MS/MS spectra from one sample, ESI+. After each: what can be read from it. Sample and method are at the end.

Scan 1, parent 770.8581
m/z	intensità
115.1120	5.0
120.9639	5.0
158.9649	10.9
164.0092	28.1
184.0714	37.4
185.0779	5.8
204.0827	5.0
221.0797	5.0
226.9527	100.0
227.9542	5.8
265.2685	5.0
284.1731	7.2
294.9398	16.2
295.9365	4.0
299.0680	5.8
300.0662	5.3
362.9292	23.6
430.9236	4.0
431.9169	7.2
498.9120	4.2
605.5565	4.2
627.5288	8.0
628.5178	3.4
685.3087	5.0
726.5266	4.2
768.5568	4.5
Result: Probably not a sample metabolite as such: salt cluster ion, C11H7O18F6Na10+. A better scan would help confirm this. Retention 2168 s.

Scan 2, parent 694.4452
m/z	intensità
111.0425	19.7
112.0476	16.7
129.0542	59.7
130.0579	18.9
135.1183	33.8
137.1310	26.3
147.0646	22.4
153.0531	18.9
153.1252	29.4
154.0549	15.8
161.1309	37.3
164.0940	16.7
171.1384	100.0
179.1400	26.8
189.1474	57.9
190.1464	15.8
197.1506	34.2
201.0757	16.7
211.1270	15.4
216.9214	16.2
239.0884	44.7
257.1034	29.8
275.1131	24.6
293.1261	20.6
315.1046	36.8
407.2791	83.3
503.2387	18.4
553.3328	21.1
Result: The ion is C34H64NO13+. A better scan would help confirm this. Retention 2179 s.

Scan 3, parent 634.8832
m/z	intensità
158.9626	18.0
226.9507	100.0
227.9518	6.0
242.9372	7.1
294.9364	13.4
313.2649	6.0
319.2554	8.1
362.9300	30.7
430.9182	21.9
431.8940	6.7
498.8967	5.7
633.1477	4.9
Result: Likely inorganic or metal-containing ion. Retention 2158 s.

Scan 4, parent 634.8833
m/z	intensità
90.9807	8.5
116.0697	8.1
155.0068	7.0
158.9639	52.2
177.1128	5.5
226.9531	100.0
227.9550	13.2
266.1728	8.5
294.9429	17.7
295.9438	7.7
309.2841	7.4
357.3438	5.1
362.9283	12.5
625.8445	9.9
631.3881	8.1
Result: Likely inorganic or metal-containing ion. Retention 2168 s.

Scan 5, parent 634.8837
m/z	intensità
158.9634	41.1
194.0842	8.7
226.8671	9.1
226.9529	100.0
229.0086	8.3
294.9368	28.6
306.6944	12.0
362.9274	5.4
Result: Likely inorganic or metal-containing ion. Retention 2124 s.

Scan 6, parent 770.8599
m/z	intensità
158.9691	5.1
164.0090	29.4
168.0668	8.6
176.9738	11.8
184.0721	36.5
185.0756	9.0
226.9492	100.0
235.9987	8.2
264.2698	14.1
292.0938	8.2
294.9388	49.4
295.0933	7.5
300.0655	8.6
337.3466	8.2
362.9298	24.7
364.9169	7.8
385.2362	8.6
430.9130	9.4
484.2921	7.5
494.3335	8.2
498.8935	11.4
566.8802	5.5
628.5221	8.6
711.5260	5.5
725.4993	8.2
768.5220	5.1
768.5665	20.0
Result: Probably not a sample metabolite as such: salt cluster ion, C11H7O18F6Na10+. A better scan would help confirm this. Retention 2174 s.

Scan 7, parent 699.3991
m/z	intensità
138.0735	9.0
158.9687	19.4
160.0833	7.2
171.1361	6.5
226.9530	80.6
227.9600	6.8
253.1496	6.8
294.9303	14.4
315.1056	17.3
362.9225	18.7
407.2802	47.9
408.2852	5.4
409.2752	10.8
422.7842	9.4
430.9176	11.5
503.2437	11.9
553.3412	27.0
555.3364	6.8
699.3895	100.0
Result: Likely formula C34H60O13 ([M+Na]+, ion C34H60NaO13+). Retention 2171 s.

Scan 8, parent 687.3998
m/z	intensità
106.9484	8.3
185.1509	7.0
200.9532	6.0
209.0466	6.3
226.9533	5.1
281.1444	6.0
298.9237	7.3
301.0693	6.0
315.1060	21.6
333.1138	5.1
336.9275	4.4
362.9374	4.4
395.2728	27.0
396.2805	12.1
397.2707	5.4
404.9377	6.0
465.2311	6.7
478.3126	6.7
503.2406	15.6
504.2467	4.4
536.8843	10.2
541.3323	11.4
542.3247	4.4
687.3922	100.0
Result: Best ion formula, uncertain: C33H60NaO13+. A better scan would help confirm this. Retention 2167 s.

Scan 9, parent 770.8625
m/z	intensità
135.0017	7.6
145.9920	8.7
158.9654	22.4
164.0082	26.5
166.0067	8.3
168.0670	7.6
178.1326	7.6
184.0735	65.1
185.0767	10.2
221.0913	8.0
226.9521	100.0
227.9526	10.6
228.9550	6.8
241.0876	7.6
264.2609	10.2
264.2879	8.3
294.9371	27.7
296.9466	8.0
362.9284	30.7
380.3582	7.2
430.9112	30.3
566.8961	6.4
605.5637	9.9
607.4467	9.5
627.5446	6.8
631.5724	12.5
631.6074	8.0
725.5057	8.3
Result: Probably not a sample metabolite as such: salt cluster ion, C11H7O18F6Na10+. A better scan would help confirm this. Retention 2156 s.

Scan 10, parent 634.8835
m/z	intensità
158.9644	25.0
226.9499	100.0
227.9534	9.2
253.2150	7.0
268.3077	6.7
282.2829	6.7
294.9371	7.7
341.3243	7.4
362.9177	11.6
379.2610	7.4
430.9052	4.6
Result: Likely inorganic or metal-containing ion. Retention 2152 s.

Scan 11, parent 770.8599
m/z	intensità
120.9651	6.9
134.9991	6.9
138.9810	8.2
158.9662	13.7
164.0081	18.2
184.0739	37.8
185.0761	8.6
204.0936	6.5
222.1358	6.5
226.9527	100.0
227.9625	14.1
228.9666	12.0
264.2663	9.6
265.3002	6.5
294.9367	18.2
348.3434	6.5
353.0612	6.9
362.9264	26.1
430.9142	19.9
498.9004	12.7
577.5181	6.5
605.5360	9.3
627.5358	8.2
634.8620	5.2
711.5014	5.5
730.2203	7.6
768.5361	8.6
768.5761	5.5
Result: Probably not a sample metabolite as such: salt cluster ion, C11H7O18F6Na10+. A better scan would help confirm this. Retention 2159 s.

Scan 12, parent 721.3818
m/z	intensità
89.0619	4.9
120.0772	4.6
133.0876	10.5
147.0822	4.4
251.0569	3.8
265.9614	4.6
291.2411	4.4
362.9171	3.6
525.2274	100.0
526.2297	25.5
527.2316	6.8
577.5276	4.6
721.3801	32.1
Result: Candidate ion formulas, none certain: C33H57N2O15+ (score 0.11, explains 83%). Retention 2179 s.

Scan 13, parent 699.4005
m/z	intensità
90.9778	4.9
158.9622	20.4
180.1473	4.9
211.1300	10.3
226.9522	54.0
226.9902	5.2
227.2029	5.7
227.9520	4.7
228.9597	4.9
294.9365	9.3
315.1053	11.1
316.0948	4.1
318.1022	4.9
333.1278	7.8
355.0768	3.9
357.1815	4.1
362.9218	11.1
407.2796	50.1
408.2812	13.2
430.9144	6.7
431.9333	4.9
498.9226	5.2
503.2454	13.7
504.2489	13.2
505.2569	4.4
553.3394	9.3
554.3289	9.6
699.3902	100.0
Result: Likely formula C34H60O13 ([M+Na]+, ion C34H60NaO13+). Retention 2172 s.

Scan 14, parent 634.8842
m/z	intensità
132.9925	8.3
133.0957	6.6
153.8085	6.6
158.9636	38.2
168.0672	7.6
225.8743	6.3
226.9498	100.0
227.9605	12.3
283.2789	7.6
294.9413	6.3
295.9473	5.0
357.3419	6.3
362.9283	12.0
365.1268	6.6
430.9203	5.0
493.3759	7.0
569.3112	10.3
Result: Likely inorganic or metal-containing ion. Retention 2149 s.

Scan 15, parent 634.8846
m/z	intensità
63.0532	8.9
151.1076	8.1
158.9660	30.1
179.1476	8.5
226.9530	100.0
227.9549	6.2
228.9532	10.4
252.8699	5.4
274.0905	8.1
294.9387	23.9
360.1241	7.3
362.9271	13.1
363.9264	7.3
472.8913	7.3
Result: Likely inorganic or metal-containing ion. Retention 2145 s.

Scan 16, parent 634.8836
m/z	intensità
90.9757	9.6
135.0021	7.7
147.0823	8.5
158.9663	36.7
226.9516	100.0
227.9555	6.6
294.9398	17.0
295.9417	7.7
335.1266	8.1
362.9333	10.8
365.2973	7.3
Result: Likely inorganic or metal-containing ion. Retention 2156 s.

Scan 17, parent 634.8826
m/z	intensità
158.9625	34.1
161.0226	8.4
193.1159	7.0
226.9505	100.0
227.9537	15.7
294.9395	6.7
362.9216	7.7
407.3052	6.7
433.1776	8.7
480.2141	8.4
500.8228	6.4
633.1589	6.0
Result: Likely inorganic or metal-containing ion. Retention 2142 s.

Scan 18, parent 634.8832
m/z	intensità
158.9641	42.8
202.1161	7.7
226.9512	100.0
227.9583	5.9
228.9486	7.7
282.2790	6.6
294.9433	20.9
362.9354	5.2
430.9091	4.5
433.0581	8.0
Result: Likely inorganic or metal-containing ion. Retention 2172 s.

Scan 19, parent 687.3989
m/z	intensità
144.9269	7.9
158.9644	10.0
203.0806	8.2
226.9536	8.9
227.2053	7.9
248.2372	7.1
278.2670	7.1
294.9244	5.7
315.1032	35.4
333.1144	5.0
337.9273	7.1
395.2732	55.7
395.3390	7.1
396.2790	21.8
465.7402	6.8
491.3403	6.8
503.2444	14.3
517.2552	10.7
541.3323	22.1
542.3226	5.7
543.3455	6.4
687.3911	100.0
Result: Likely formula C33H60O13 ([M+Na]+, ion C33H60NaO13+). A better scan would help confirm this. Retention 2163 s.
Peak assignments: 687.3911 C33H60NaO13+ precursor | 543.3455 C27H52NaO9+ | 541.3323 C27H50NaO9+ | 395.2732 C21H40NaO5+

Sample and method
Organism: Pseudomonas aeruginosa
Mass spectrometer: maXis
Preparation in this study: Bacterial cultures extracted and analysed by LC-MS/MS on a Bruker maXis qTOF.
Strain: PAO1 phzF2 transposon mutant
Genotype: phzF2 transposon insertion mutant
Treatment: phenazine-1-carboxylic acid
Study: Paeruginosa PAO1 - PhzF2 metabolomics
